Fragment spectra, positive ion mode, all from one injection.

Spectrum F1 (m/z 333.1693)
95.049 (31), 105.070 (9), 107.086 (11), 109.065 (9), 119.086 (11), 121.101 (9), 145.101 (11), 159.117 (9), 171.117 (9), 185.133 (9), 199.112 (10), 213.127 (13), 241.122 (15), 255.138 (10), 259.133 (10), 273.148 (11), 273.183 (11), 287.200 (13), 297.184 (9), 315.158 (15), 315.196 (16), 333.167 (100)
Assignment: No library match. No confident formula. Small ions: 121.101 C9H13+, 119.086 C9H11+, 109.065 C7H9O+, 107.086 C8H11+, 105.070 C8H9+, 95.049 C6H7O+. It comes off at 9.3 min.

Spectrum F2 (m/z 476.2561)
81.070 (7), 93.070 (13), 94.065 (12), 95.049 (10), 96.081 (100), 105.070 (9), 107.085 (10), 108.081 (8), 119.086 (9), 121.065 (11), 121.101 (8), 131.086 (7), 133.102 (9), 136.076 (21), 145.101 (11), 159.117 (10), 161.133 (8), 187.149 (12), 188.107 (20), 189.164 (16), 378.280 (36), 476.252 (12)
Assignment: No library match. No confident formula. Small ions: 161.133 C12H17+, 136.076 C8H10NO+, 131.086 C10H11+, 121.101 C9H13+, 121.065 C8H9O+, 119.086 C9H11+, 108.081 C7H10N+, 107.085 C8H11+, 105.070 C8H9+, 96.081 C6H10N+, 95.049 C6H7O+, 94.065 C6H8N+, 93.070 C7H9+, 81.070 C6H9+. Possible markers: 136.076 (tyrosine immonium). It comes off at 9.5 min.

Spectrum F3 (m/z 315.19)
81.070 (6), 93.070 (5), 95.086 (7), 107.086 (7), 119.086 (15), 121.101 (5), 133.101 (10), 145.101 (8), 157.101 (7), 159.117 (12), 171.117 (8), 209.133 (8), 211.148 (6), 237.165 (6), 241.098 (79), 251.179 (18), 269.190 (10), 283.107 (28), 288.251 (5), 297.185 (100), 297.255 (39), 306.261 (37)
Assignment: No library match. No confident formula. Small ions: 121.101 C9H13+, 119.086 C9H11+, 107.086 C8H11+, 95.086 C7H11+, 93.070 C7H9+, 81.070 C6H9+. It comes off at 9.1 min.

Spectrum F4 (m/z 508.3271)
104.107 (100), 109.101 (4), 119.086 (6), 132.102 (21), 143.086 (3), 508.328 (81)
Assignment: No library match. No confident formula. Small ions: 132.102 C6H14NO2+, 119.086 C9H11+, 104.107 C5H14NO+. Possible markers: 104.107 (choline). It comes off at 9.6 min.

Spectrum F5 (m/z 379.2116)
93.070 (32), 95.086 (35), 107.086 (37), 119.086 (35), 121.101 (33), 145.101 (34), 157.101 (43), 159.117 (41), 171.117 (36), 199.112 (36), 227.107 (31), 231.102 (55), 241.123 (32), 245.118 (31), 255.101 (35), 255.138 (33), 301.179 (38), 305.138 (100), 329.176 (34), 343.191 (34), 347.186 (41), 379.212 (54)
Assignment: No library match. No confident formula. Small ions: 121.101 C9H13+, 119.086 C9H11+, 107.086 C8H11+, 95.086 C7H11+, 93.070 C7H9+. It comes off at 9.3 min.

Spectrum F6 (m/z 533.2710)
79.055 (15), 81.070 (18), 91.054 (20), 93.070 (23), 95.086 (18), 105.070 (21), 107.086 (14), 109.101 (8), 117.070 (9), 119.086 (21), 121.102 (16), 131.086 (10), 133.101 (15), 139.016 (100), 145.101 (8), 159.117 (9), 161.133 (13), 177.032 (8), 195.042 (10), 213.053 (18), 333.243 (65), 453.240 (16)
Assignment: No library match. No confident formula. Small ions: 161.133 C12H17+, 131.086 C10H11+, 121.102 C9H13+, 119.086 C9H11+, 117.070 C9H9+, 109.101 C8H13+, 107.086 C8H11+, 105.070 C8H9+, 95.086 C7H11+, 93.070 C7H9+, 91.054 C7H7+, 81.070 C6H9+, 79.055 C6H7+. Possible markers: 91.054 (benzyl or tropylium). It comes off at 9.5 min.

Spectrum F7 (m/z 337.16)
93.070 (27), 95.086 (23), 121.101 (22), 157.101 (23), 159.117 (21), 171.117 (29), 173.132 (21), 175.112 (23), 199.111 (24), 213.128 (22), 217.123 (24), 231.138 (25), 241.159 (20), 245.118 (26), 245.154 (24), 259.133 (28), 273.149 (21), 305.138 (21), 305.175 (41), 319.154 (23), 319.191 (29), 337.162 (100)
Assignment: Reads as calcium adduct ion (CaC13H31NO4S+). Confidence 0.55. It comes off at 9.1 min.

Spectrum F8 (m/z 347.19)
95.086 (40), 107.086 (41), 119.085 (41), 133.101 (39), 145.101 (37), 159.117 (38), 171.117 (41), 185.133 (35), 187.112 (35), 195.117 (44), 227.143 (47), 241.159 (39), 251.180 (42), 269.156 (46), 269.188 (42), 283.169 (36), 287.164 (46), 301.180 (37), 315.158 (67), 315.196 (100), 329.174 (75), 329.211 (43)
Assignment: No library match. No confident formula. Small ions: 119.085 C9H11+, 107.086 C8H11+, 95.086 C7H11+. It comes off at 9.6 min.

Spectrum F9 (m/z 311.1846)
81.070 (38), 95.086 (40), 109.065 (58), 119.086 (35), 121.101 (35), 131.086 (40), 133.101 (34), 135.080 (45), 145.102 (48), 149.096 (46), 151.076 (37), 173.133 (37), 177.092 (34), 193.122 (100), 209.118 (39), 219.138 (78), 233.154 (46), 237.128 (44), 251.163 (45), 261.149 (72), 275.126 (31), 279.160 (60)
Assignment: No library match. No confident formula. Small ions: 173.133 C13H17+, 151.076 C9H11O2+, 149.096 C10H13O+, 131.086 C10H11+, 121.101 C9H13+, 119.086 C9H11+, 109.065 C7H9O+, 95.086 C7H11+, 81.070 C6H9+. It comes off at 9.5 min.

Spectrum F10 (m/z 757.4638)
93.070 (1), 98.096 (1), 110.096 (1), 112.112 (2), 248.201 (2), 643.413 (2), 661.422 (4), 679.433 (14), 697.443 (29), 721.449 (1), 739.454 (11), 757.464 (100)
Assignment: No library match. No confident formula. Small ions: 112.112 C7H14N+. It comes off at 9.4 min.

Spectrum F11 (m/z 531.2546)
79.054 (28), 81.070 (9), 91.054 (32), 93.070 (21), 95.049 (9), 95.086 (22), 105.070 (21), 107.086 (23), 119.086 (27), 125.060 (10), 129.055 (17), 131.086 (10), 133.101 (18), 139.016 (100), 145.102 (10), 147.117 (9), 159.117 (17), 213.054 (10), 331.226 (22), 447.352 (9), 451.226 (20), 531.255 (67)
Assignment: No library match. No confident formula. Small ions: 147.117 C11H15+, 131.086 C10H11+, 129.055 C6H9O3+, 125.060 C7H9O2+, 119.086 C9H11+, 107.086 C8H11+, 105.070 C8H9+, 95.086 C7H11+, 95.049 C6H7O+, 93.070 C7H9+, 91.054 C7H7+, 81.070 C6H9+, 79.054 C6H7+. Possible markers: 91.054 (benzyl or tropylium). It comes off at 9.4 min.

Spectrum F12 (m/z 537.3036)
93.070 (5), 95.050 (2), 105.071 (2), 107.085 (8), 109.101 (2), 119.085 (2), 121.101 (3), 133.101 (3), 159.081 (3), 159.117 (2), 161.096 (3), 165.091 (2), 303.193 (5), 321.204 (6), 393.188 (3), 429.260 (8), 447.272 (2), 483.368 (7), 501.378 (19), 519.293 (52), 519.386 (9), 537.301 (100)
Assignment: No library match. No confident formula. Small ions: 121.101 C9H13+, 107.085 C8H11+, 93.070 C7H9+. It comes off at 9.6 min.

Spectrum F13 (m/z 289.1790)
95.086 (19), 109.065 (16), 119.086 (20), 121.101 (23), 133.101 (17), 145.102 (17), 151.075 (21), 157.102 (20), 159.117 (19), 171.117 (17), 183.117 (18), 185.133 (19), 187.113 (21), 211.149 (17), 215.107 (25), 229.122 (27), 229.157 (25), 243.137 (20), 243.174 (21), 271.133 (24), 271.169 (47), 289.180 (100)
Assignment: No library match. No confident formula. Small ions: 121.101 C9H13+, 119.086 C9H11+, 109.065 C7H9O+, 95.086 C7H11+. It comes off at 9.1 min.

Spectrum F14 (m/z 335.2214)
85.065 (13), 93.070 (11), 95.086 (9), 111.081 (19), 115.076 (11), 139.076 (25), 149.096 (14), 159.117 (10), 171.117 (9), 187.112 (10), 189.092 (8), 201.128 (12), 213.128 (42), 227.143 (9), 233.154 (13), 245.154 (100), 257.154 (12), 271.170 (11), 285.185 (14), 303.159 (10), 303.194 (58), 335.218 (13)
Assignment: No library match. No confident formula. Small ions: 149.096 C10H13O+, 115.076 C6H11O2+, 111.081 C7H11O+, 95.086 C7H11+, 93.070 C7H9+, 85.065 C5H9O+. It comes off at 9.2 min.

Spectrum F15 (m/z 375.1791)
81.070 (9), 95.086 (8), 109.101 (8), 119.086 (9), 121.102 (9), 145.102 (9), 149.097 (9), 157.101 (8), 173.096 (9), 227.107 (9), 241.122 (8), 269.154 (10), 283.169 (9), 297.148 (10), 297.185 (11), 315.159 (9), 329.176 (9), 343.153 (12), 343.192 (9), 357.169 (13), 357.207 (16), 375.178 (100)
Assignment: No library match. No confident formula. Small ions: 149.097 C10H13O+, 121.102 C9H13+, 119.086 C9H11+, 109.101 C8H13+, 95.086 C7H11+, 81.070 C6H9+. It comes off at 9.1 min.

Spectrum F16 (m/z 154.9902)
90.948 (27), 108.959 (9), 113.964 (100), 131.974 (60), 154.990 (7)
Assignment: Reads as iron adduct ion (FeC4H7N2O+). Confidence 0.92. It comes off at 9.6 min.

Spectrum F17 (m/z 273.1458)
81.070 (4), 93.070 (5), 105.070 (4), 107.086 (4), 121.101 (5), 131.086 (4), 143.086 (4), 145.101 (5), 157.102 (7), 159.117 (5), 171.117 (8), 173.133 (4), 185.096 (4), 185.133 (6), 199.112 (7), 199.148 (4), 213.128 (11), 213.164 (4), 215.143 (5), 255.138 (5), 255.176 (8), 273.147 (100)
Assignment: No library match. No confident formula. Small ions: 173.133 C13H17+, 131.086 C10H11+, 121.101 C9H13+, 107.086 C8H11+, 105.070 C8H9+, 93.070 C7H9+, 81.070 C6H9+. It comes off at 9.6 min.

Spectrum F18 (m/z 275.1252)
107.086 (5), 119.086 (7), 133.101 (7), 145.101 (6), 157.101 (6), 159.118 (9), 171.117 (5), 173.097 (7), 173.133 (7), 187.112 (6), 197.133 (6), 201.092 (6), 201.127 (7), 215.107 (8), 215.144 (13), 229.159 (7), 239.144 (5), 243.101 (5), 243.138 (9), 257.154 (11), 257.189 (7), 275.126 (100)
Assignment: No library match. No confident formula. Small ions: 173.133 C13H17+, 119.086 C9H11+, 107.086 C8H11+. It comes off at 9.5 min.

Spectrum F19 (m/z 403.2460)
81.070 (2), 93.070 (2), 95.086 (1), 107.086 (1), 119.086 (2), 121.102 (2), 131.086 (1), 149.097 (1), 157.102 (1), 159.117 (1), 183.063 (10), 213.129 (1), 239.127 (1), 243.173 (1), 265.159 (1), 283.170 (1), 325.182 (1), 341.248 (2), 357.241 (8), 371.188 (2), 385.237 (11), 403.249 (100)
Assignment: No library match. No confident formula. Small ions: 149.097 C10H13O+, 131.086 C10H11+, 121.102 C9H13+, 119.086 C9H11+, 107.086 C8H11+, 95.086 C7H11+, 93.070 C7H9+, 81.070 C6H9+. It comes off at 9.6 min.

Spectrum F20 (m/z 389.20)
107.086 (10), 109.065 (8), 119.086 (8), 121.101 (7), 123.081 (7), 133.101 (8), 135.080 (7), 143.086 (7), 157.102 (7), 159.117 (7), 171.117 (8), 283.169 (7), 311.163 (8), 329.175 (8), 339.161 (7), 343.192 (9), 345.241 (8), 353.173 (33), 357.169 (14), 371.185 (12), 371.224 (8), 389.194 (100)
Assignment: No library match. No confident formula. Small ions: 143.086 C11H11+, 135.080 C9H11O+, 123.081 C8H11O+, 121.101 C9H13+, 119.086 C9H11+, 109.065 C7H9O+, 107.086 C8H11+. It comes off at 9.3 min.

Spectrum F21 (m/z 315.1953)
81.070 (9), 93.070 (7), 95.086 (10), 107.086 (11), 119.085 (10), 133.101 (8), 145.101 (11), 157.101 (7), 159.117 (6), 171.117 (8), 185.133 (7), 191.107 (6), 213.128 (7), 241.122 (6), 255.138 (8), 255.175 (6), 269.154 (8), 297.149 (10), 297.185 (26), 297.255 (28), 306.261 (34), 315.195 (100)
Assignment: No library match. No confident formula. Small ions: 119.085 C9H11+, 107.086 C8H11+, 95.086 C7H11+, 93.070 C7H9+, 81.070 C6H9+. It comes off at 9.4 min.

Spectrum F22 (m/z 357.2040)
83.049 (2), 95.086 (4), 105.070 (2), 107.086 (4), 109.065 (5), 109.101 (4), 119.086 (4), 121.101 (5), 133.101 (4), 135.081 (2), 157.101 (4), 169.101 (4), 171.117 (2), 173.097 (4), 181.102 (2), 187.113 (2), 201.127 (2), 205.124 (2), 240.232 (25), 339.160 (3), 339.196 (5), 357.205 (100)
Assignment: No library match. No confident formula. Small ions: 135.081 C9H11O+, 121.101 C9H13+, 119.086 C9H11+, 109.101 C8H13+, 109.065 C7H9O+, 107.086 C8H11+, 105.070 C8H9+, 95.086 C7H11+, 83.049 C5H7O+. It comes off at 9.2 min.

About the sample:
Source given for the study: environmental samples
MS platform: Q Exactive
Extract: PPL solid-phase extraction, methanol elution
Material: seawater dissolved organic matter
Latitude and longitude as deposited: 34.85 N, 121.49 W
Method: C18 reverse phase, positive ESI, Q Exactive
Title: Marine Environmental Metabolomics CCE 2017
